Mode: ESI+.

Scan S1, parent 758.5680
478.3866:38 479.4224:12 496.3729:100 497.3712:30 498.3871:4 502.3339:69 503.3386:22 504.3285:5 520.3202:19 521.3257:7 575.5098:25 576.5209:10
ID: Tentative composition C42H81NO8P+. A better scan would help confirm this. Retention 780 s.
Annotated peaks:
478.3866 C29H52NO4+
479.4224 C27H60O4P+
496.3729 C25H55NO6P+
498.3871 C25H57NO6P+

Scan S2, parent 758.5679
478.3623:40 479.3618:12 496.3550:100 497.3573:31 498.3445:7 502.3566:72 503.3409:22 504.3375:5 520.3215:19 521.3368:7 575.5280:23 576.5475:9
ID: Tentative composition C42H81NO8P+. A better scan would help confirm this. Retention 786 s.
Annotated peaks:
478.3623 C25H53NO5P+
496.3550 C28H51NO4P+

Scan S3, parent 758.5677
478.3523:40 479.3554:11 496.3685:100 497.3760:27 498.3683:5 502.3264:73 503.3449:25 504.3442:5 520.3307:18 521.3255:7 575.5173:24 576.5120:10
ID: The ion is C42H81NO8P+. A better scan would help confirm this. Retention 788 s.
Annotated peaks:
478.3523 C28H48NO5+
497.3760 C29H54O4P+
498.3683 C28H53NO4P+
502.3264 C26H49NO6P+
504.3442 C26H51NO6P+
521.3255 C26H50O8P+

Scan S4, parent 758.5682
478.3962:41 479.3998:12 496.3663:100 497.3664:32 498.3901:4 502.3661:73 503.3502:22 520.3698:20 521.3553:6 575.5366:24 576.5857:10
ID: Tentative composition C42H81NO8P+. A better scan would help confirm this. Retention 782 s.
Annotated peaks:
498.3901 C25H57NO6P+
502.3661 C27H53NO5P+
503.3502 C27H52O6P+
521.3553 C27H54O7P+

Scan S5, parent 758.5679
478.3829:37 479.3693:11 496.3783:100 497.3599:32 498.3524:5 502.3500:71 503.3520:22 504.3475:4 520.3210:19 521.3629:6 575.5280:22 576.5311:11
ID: Tentatively the lipid PC 34:2 (C42H80NO8P, [M+H]+). A better scan would help confirm this. Retention 787 s.
Annotated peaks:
496.3783 C25H55NO6P+
497.3599 C25H54O7P+
498.3524 C24H53NO7P+
502.3500 C23H53NO8P+
504.3475 C26H51NO6P+
521.3629 C27H54O7P+

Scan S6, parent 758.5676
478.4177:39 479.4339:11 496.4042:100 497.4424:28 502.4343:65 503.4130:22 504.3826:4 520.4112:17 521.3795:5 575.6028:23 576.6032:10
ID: Probably PC 34:2, C42H80NO8P, as [M+H]+. A better scan would help confirm this. Retention 791 s.
Annotated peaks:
502.4343 C29H61NO3P+
503.4130 C32H55O4+
504.3826 C27H55NO5P+
520.4112 C28H59NO5P+

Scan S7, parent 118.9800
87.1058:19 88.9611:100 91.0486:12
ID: Likely inorganic or metal-containing ion. A better scan would help confirm this. Retention 783 s.

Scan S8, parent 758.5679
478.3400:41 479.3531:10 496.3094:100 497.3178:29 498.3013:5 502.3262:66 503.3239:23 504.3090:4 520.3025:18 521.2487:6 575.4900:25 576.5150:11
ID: Tentative composition C42H81NO8P+. A better scan would help confirm this. Retention 784 s.

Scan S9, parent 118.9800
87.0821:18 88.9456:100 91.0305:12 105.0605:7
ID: Likely inorganic or metal-containing ion. A better scan would help confirm this. Retention 780 s.

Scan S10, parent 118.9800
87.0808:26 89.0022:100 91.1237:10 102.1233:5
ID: Likely inorganic or metal-containing ion. A better scan would help confirm this. Retention 791 s.

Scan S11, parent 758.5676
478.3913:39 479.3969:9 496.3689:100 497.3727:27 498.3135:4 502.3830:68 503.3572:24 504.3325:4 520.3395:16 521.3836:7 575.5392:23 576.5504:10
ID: Tentatively the lipid PC 34:2 (C42H80NO8P, [M+H]+). A better scan would help confirm this. Retention 785 s.
Annotated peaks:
478.3913 C29H52NO4+
520.3395 C26H51NO7P+
575.5392 C38H71O3+

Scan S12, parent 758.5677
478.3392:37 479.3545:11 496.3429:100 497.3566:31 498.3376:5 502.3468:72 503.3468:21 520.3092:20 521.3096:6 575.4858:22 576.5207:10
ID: Tentative composition C42H81NO8P+. A better scan would help confirm this. Retention 783 s.
Annotated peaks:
496.3429 C24H51NO7P+
497.3566 C25H54O7P+
502.3468 C23H53NO8P+
503.3468 C27H52O6P+

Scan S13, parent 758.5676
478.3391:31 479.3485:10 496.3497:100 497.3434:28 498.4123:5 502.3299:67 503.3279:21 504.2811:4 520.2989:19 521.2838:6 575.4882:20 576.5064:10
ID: Tentative composition C42H81NO8P+. A better scan would help confirm this. Retention 789 s.
Annotated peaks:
479.3485 C25H52O6P+
498.4123 C29H56NO5+
502.3299 C26H49NO6P+
520.2989 C25H47NO8P+
576.5064 C33H71NO4P+

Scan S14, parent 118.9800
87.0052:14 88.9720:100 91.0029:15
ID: Likely inorganic or metal-containing ion. A better scan would help confirm this. Retention 790 s.

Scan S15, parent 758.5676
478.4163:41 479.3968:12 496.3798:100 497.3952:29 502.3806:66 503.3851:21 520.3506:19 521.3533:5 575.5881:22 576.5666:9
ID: Tentatively the lipid PC 34:2 (C42H80NO8P, [M+H]+). A better scan would help confirm this. Retention 790 s.
Annotated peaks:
497.3952 C26H58O6P+

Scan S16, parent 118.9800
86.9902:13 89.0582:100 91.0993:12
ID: Likely inorganic or metal-containing ion. A better scan would help confirm this. Retention 787 s.

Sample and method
Mass spectrometer: LTQ Orbitrap Velos (Thermo Scientific)
Run details: run type: pooled QC
Study: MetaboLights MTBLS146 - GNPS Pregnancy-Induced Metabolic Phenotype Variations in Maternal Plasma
